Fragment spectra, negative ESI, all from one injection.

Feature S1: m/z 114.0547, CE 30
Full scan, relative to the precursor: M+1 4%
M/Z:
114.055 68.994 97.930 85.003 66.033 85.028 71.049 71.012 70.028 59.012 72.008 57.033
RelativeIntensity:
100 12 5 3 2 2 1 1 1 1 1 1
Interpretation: Ion formula C5H8NO2-; adduct and structure open. Retention time: 13.3 min.

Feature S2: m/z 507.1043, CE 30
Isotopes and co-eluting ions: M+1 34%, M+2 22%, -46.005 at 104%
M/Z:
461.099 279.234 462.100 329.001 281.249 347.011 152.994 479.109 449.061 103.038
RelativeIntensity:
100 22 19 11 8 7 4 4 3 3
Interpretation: Neutral losses: CH2O2 to 461.099. Formula candidates: C23H24O11P- 0.28. Retention time: 13.3 min.

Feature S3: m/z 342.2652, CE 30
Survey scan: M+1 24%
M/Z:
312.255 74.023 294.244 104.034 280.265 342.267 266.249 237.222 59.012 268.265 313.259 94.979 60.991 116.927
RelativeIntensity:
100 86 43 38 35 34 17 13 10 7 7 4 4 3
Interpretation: Small ions: 104.034 C3H6NO3-, 74.023 C2H4NO2-, 59.012 C2H3O2-. Retention time: 13.4 min.

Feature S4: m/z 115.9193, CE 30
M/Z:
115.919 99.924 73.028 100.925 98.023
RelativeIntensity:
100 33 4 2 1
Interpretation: Likely inorganic or metal-containing ion. Confidence 0.80. Retention time: 13.3 min.

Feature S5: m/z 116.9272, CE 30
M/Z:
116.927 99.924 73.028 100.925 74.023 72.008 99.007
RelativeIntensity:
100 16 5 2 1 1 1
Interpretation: Not annotated. Retention time: 13.3 min.

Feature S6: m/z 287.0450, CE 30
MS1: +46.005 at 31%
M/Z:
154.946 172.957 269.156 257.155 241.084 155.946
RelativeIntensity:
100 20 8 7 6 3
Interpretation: Likely inorganic or metal-containing ion. Confidence 0.80. Retention time: 13.3 min.

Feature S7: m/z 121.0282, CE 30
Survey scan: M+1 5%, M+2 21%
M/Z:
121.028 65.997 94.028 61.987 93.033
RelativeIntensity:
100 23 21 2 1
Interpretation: Best ion formula, uncertain: C7H5O2-. Retention time: 13.3 min.

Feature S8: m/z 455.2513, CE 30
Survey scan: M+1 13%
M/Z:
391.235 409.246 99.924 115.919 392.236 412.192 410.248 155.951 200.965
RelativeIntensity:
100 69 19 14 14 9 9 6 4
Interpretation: Neutral losses: CH2O2 to 409.246, CH2O2 + H2O to 391.235. Retention time: 13.3 min.

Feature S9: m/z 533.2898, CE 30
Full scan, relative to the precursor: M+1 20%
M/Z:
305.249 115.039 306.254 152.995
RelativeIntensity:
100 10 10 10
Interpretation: Best ion formula, uncertain: C26H46O9P-. Retention time: 13.4 min.

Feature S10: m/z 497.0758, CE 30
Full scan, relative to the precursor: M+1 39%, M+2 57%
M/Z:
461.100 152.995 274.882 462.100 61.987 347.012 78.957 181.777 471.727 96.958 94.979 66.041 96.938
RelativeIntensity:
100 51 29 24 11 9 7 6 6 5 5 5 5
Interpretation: Formula candidates: C21H22ClN2O8S- 0.12. Retention time: 13.3 min.

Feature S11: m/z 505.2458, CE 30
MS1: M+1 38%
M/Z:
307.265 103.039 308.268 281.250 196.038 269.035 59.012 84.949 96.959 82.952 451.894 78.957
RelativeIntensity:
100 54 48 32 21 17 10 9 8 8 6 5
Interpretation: Small ions: 103.039 C4H7O3-, 59.012 C2H3O2-. Retention time: 13.3 min.

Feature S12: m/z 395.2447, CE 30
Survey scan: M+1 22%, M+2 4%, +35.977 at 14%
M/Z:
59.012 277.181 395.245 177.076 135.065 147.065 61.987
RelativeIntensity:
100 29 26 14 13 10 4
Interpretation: [M-H]- of C22H36O6, probably CC(C)(C)c1cc(CCC(=O)OCC(CO)(CO)CO)cc(C(C)(C)C)c1O. Confidence 0.73. Retention time: 13.3 min.
Fragment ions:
395.245: C22H35O6- precursor
177.076: C7H13O5- (*CC(=O)OCC(CO)(CO)CO)
147.065: C6H11O4-
135.065: C5H11O4- (*OCC(CO)(CO)CO)
59.012: C2H3O2- acetate or sugar cross-ring ion
Possible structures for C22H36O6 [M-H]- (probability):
CC(C)(C)c1cc(CCC(=O)OCC(CO)(CO)CO)cc(C(C)(C)C)c1O (0.73)
CCCCc1cc(CCC(=O)OCC(CO)(CO)CO)cc(CCCC)c1O (0.03)
something else (0.24)

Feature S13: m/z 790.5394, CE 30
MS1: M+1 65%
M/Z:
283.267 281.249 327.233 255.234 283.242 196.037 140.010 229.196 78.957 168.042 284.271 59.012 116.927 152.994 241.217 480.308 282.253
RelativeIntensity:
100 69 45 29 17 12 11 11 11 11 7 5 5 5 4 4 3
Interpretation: Best ion formula, uncertain: C45H77NO8P-. Retention time: 13.4 min.

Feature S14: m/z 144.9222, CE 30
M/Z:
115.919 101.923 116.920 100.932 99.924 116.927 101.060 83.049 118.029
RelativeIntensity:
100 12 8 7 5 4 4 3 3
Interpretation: Likely inorganic or metal-containing ion. Confidence 0.80. Retention time: 13.3 min.

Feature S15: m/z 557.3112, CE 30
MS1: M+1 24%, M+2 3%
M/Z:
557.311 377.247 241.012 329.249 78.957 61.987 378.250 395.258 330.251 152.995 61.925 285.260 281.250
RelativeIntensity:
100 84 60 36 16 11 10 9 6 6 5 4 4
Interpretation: Neutral losses: C6H10O5 to 395.258, C6H12O6 to 377.247. Retention time: 13.3 min.

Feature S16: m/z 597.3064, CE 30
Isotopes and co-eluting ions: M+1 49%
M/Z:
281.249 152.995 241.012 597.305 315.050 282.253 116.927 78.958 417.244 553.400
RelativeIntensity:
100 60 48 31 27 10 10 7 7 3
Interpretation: Ion formula C27H50O12P-; adduct and structure open. Retention time: 13.3 min.

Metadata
Organism or sample type: Mus musculus
Acquired on: Thermo Q Exactive Orbitrap
Study design: Mice underwent unilateral renal ischemia-reperfusion (UIR) or sham surgery, then received FG4592 or vehicle daily for 18 days. Kidney metabolomes at day 21 were compared to study the AKI to CKD transition and the effect of FG4592.
Time: day 21 after surgery
Strain: C57BL/6
Material: kidney
Treatment: sham surgery
Method: negative mode
Title: The metabolomic resetting effect of FG4592 in AKI to CKD transition-day 21
Repository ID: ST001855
